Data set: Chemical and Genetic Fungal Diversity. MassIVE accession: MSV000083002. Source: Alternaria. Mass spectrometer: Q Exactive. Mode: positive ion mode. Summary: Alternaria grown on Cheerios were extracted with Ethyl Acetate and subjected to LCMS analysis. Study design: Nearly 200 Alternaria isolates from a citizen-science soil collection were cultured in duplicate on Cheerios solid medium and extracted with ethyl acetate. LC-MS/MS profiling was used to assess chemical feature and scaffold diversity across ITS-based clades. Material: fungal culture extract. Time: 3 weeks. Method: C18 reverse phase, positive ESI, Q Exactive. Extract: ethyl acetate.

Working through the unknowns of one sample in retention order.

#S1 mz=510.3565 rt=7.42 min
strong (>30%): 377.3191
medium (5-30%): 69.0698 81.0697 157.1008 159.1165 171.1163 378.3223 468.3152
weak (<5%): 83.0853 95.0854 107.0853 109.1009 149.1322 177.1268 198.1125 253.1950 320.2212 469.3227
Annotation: Ion formula probably C32H48NO4+. (p = 0.88)

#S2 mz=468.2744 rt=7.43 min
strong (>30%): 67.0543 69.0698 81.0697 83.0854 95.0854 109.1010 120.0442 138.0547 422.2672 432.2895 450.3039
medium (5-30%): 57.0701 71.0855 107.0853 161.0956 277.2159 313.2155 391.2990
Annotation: Likely formula C28H37NO5 ([M+H]+, ion C28H38NO5+). (p = 0.73)

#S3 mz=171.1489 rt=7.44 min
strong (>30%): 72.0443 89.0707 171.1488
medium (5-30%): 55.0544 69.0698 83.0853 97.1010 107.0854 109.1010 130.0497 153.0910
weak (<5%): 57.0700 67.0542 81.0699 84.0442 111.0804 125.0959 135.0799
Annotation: Likely formula C9H18N2O ([M+H]+, ion C9H19N2O+). This scan alone may not settle the call. (p = 0.87).
Candidates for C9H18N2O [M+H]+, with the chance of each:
- 3-Cyclohexyl-1,1-dimethylurea, CN(C)C(=O)NC1CCCCC1 0.13
- not listed 0.87

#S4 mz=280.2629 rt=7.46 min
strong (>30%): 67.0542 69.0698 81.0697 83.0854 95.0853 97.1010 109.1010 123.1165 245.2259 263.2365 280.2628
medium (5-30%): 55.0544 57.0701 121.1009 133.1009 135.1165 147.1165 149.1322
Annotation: A weak lead: FA 18:2 amide, C18H33NO, [M+H]+. (p = 0.66)

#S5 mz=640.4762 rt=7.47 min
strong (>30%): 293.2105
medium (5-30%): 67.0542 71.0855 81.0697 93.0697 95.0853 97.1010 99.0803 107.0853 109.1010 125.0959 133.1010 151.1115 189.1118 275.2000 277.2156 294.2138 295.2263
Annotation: Ion formula probably C36H66NO8+. Another ion of the same compound would help confirm this. (p = 0.70)

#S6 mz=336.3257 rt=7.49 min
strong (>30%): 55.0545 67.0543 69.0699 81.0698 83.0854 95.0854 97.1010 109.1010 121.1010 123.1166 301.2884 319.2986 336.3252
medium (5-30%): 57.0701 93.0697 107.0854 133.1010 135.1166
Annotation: A weak lead: FA 22:2 amide, C22H41NO, [M+H]+. (p = 0.92)

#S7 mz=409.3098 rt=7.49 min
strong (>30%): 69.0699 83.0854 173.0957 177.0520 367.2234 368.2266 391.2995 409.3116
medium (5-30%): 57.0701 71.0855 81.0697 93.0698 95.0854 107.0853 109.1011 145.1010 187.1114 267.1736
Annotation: Ion formula probably C28H41O2+. (p = 0.81)

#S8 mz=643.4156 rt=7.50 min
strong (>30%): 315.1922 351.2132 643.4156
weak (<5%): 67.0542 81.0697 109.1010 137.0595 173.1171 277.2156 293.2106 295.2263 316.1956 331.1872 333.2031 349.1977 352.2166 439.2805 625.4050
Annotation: Likely formula C36H60O8 ([M+Na]+, ion C36H60NaO8+). (p = 0.80)
